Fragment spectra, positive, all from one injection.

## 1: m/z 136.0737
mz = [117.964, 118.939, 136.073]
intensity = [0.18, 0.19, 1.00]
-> Ion formula probably C6H11NNaO+. This scan alone may not settle the call. Observed at 74 s.

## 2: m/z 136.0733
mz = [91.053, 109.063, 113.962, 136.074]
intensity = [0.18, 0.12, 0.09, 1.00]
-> Ion formula probably C6H11NNaO+. Estimated probability 0.86. Observed at 76 s.
Peak formulas, by exact mass: m/z 109.063 C5H10NaO+ | m/z 136.074 C6H11NNaO+ (precursor)
Candidates for C6H11NO [M+Na]+, with the chance of each: 4-aminocyclohexan-1-one, NC1CCC(=O)CC1 (18%) | 4-ethyliminobutan-2-one, CCN=CCC(C)=O (3%) | other (79%)

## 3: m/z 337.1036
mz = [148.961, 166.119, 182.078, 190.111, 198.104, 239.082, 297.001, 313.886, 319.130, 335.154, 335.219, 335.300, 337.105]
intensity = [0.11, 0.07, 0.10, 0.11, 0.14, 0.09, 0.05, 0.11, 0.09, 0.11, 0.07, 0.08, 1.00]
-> Ion formula probably C18H18NaO5+. Another ion of the same compound would help confirm this. Observed at 49 s.

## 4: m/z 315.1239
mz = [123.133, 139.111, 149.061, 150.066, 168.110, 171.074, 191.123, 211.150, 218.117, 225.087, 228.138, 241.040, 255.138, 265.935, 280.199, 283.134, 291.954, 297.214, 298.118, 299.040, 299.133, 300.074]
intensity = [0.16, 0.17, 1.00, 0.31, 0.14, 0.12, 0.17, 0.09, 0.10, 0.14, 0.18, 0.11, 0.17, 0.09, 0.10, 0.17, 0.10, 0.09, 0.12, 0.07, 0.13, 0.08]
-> Ion formula probably C18H19O5+. This scan alone may not settle the call. Observed at 54 s.

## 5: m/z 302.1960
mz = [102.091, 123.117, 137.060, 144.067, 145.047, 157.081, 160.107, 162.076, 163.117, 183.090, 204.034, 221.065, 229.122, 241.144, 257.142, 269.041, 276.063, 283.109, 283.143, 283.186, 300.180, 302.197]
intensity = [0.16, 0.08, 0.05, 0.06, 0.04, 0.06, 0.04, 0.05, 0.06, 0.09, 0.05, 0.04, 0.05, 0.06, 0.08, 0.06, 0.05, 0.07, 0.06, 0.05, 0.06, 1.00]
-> Ranked ion formulas (unconfirmed): C15H28NO5+ (score 0.32, explains 44%). Observed at 50 s.

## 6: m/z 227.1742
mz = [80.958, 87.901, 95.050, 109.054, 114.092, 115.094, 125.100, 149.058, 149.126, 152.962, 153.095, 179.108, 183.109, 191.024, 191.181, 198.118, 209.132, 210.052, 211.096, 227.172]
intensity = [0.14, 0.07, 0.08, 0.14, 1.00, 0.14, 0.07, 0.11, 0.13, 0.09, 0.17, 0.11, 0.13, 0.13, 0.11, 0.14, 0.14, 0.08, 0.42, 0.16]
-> Ion formula probably C12H23N2O2+. This scan alone may not settle the call. Some main peaks are unassigned, so the spectrum may be mixed. Observed at 76 s.

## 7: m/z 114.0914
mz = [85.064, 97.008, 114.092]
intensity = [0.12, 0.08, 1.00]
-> Ion formula probably C6H12NO+. This scan alone may not settle the call. Estimated probability 0.88. Observed at 65 s.
Peak formulas, by exact mass: m/z 85.064 C5H9O+ | m/z 114.092 C6H12NO+ (precursor)

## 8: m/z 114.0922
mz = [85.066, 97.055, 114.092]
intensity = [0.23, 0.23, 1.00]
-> The ion is C6H12NO+. This scan alone may not settle the call. Estimated probability 0.97. Observed at 50 s.
Peak formulas, by exact mass: m/z 85.066 C5H9O+ | m/z 114.092 C6H12NO+ (precursor)

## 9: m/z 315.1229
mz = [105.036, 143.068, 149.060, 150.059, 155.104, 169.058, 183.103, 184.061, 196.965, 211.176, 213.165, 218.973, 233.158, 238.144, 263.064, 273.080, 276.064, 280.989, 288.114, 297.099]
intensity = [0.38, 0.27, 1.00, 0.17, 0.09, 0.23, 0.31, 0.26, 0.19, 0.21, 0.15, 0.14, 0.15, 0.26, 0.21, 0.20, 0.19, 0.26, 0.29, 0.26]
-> [M+H]+ of C18H18O5, probably Diethylene glycol dibenzoate, O=C(OCCOCCOC(=O)c1ccccc1)c1ccccc1. Some main peaks are unassigned, so the spectrum may be mixed. Observed at 55 s.

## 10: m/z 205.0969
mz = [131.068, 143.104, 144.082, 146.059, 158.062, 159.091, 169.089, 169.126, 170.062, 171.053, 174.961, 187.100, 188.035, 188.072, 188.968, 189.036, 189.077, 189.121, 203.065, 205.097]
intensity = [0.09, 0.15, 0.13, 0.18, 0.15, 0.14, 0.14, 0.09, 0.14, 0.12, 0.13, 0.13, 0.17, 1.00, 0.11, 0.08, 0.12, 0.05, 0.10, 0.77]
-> Ion C11H13N2O2+, likely [M+H]+ of C11H12N2O2; structure open. Estimated probability 0.86. Observed at 63 s.
Peak formulas, by exact mass: m/z 144.082 C10H10N+ | m/z 146.059 C9H8NO+ | m/z 159.091 C10H11N2+ | m/z 170.062 C11H8NO+ | m/z 188.072 C11H10NO2+ | m/z 205.097 C11H13N2O2+ (precursor)
Candidates for C11H12N2O2 [M+H]+, with the chance of each: Tryptophan, NC(Cc1c[nH]c2ccccc12)C(=O)O (27%) | 2-(1H-indol-3-ylmethylamino)acetic acid, O=C(O)CNCc1c[nH]c2ccccc12 (4%) | other (69%)

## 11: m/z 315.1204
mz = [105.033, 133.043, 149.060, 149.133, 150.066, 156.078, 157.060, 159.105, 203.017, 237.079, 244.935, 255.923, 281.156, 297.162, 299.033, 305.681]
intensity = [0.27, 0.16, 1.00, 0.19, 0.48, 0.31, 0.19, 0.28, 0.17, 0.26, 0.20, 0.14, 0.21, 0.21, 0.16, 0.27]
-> Ion formula probably C18H19O5+. This scan alone may not settle the call. Some main peaks are unassigned, so the spectrum may be mixed. Observed at 56 s.

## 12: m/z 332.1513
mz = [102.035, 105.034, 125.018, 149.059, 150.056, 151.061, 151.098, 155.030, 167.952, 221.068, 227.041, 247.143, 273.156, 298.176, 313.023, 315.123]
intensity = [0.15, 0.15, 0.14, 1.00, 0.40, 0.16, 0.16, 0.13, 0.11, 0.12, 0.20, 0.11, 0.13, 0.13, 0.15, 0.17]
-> Ion formula probably C18H22NO5+. This scan alone may not settle the call. Estimated probability 0.84. Observed at 55 s.
Peak formulas, by exact mass: m/z 105.034 C7H5O+ | m/z 149.059 C9H9O2+ | m/z 150.056 C8H8NO2+ | m/z 151.098 C6H15O4+ | m/z 315.123 C18H19O5+

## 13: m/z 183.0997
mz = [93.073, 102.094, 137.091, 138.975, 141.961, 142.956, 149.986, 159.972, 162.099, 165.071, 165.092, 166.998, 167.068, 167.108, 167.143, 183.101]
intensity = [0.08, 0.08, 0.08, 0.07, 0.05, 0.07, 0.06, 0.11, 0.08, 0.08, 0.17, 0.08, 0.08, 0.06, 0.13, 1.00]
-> Ion formula probably C10H15O3+. This scan alone may not settle the call. Observed at 76 s.

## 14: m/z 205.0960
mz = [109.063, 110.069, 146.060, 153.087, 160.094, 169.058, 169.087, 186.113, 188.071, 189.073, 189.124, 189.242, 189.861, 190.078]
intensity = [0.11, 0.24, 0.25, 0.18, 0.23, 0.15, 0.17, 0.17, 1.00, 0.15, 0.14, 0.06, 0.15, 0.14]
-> Ion C11H13N2O2+, likely [M+H]+ of C11H12N2O2; structure open. Some main peaks are unassigned, so the spectrum may be mixed. Observed at 63 s.

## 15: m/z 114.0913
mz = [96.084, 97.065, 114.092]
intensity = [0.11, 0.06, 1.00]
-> The ion is C6H12NO+. This scan alone may not settle the call. Observed at 60 s.

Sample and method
Organism listed for the study: Homo sapiens
Acquired on: maXis
Sample metadata: material: shirt swab; time: Week 11; method: reverse phase C18, positive ESI, Maxis Impact II
Dataset: Lululemon clothes study
Tags: clothes, beauty
MassIVE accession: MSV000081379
